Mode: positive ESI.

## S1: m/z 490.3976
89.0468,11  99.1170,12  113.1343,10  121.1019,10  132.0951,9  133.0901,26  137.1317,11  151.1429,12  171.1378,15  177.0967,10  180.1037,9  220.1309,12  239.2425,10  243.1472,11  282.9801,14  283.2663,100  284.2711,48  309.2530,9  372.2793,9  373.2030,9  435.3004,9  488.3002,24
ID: By mass alone: 137.1317 C10H17+, 121.1019 C9H13+, 99.1170 C7H15+. Observed at 437 s.

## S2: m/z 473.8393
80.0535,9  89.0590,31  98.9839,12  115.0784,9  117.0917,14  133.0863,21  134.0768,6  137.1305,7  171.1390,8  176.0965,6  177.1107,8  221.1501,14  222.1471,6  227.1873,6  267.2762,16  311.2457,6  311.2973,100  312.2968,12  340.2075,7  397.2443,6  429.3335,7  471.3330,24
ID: By mass alone: 133.0863 C6H13O3+, 117.0917 C6H13O2+, 89.0590 C4H9O2+. Commonly read as 133.0863 (polyethylene glycol unit), 89.0590 (polyethylene glycol unit), though other structures fit. Observed at 472 s.

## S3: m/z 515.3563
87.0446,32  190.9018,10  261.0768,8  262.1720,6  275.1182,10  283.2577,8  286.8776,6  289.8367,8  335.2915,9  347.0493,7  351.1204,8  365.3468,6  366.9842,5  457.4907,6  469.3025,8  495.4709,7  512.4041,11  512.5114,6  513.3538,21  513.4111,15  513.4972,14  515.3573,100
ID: Mass differences fit C6H12O6 to 335.2915. By mass alone: 87.0446 C4H7O2+. Observed at 522 s.

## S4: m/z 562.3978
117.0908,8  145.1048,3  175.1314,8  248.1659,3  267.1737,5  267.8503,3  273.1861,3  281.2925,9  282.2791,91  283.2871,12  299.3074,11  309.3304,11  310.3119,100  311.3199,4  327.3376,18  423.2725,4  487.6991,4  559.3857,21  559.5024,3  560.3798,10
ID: Ion formula probably C33H57NO4P+. Observed at 533 s.

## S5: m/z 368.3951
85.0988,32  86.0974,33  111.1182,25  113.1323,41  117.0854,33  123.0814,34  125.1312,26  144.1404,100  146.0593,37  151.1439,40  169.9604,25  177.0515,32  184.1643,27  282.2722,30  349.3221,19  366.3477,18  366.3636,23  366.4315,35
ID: By mass alone: 125.1312 C9H17+, 113.1323 C8H17+. Observed at 533 s.

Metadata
Organism or sample type: Homo sapiens
Acquired on: maXis impact HD
Material: stool (fecal swab)
Extract: 90% ethanol-water
Method: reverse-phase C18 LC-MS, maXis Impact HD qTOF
Study: American Gut Phase 1 - Metabolomics
Repository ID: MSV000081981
